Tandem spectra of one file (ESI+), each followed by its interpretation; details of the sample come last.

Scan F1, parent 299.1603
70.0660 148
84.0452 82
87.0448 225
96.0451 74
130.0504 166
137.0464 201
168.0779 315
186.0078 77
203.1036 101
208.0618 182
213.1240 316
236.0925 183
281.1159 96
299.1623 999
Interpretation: Peaks explained: 213.1240 C10H17N2O3+, 87.0448 C4H7O2+. Best ion formula, uncertain: C14H23N2O5+. Observed at 3.0 min.

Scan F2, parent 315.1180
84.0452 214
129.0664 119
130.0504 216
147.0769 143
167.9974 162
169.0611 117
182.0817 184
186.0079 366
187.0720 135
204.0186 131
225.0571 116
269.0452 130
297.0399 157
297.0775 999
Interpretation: Neutral losses: C6H10O4 to 169.0611. By mass alone: 169.0611 C7H9N2O3+, 147.0769 C5H11N2O3+, 130.0504 C5H8NO3+, 129.0664 C5H9N2O2+, 84.0452 C4H6NO+. Observed at 2.9 min.

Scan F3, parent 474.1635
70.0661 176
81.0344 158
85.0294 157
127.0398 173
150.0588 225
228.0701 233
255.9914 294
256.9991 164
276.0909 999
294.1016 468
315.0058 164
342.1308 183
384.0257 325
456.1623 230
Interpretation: Neutral losses: C6H12O6 to 294.1016, C12H20O10 to 150.0588. Ion C17H32NO12S+, likely [M+H]+ of C17H31NO12S; structure open. Observed at 2.9 min.

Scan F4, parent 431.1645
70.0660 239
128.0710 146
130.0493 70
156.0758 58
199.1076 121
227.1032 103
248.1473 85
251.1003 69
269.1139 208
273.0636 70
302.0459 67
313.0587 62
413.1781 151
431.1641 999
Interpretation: Neutral losses: C6H10O5 to 269.1139. By mass alone: 128.0710 C6H10NO2+, 70.0660 C4H8N+. Observed at 2.9 min.

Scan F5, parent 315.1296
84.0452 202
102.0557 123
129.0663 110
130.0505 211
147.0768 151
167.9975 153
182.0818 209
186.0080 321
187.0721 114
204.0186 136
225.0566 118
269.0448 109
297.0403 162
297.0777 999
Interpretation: By mass alone: 147.0768 C5H11N2O3+, 130.0505 C5H8NO3+, 129.0663 C5H9N2O2+, 102.0557 C4H8NO2+, 84.0452 C4H6NO+. Observed at 2.9 min.

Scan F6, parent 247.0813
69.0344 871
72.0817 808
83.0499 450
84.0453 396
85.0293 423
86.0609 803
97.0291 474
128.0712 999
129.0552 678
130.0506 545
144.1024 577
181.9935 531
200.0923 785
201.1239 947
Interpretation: Neutral losses: C6H10O5 to 85.0293. By mass alone: 129.0552 C6H9O3+, 128.0712 C6H10NO2+, 86.0609 C4H8NO+, 72.0817 C4H10N+, 69.0344 C4H5O+. Observed at 2.9 min.

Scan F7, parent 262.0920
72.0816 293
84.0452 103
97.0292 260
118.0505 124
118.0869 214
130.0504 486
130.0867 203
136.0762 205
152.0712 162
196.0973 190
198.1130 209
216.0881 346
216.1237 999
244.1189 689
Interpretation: Neutral losses: CH2O2 to 216.0881, C5H8O4 to 130.0504. Fragment formulas: 216.0881 C9H14NO5+, 130.0504 C5H8NO3+. Best ion formula, uncertain: C10H16NO7+. Observed at 2.9 min.

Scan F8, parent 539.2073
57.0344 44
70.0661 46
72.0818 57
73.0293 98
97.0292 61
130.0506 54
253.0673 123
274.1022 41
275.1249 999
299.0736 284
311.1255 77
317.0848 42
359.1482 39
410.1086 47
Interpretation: By mass alone: 130.0506 C5H8NO3+, 97.0292 C5H5O2+, 73.0293 C3H5O2+, 72.0818 C4H10N+. Ranked ion formulas (unconfirmed): C21H35N2O14+, score 0.74. Top candidate: [M+H]+ of C21H34N2O14. Observed at 2.9 min.

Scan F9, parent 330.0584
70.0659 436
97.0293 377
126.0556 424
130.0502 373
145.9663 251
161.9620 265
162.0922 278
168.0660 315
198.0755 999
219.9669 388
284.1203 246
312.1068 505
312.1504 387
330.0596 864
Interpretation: By mass alone: 168.0660 C8H10NO3+, 130.0502 C5H8NO3+, 126.0556 C6H8NO2+, 97.0293 C5H5O2+, 70.0659 C4H8N+. Observed at 2.9 min.

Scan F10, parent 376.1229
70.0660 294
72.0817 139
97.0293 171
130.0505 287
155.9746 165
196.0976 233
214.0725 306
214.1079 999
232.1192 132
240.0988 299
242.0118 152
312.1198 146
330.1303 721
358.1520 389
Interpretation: By mass alone: 130.0505 C5H8NO3+, 97.0293 C5H5O2+, 72.0817 C4H10N+, 70.0660 C4H8N+. Observed at 2.9 min.

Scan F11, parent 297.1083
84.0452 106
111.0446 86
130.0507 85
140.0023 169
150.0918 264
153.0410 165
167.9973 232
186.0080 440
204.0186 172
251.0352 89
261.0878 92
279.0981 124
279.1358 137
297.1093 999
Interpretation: Neutral losses: H2O to 279.0981, 2 H2O to 261.0878. Best ion formula, uncertain: C13H17N2O6+. Observed at 2.9 min.

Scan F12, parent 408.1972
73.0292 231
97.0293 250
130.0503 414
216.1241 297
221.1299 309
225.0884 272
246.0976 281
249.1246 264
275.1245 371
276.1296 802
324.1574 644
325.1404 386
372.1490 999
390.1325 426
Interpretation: By mass alone: 130.0503 C5H8NO3+, 97.0293 C5H5O2+, 73.0292 C3H5O2+. Observed at 2.9 min.

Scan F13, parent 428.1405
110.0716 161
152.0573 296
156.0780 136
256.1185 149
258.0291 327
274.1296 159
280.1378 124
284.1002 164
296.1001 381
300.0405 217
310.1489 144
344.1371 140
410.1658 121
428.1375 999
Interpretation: Neutral losses: C5H8O4 to 296.1001. By mass alone: 110.0716 C5H8N3+. Observed at 2.9 min.

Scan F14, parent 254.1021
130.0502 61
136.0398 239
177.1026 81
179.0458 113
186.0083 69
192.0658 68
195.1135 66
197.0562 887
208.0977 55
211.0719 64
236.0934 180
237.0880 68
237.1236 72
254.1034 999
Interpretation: Neutral losses: H2O to 236.0934. Best ion formula, uncertain: C12H16NO5+. A better scan would help confirm this. Observed at 3.0 min.

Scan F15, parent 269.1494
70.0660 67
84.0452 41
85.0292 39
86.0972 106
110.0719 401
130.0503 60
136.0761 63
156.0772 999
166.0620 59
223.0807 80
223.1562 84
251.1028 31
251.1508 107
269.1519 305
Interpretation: Best ion formula, uncertain: C13H21N2O4+. The call may need more than this one scan. Observed at 2.9 min.

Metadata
Source given for the study: cereal vinegar sediment (food)
Acquired on: Q Exactive HF-X
Study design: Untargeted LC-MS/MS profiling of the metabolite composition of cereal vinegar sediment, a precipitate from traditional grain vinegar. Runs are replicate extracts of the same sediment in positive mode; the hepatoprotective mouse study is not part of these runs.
Material: cereal vinegar sediment
Extract: 80% methanol
Method: positive mode, HSS T3, Q Exactive HF-X
Study: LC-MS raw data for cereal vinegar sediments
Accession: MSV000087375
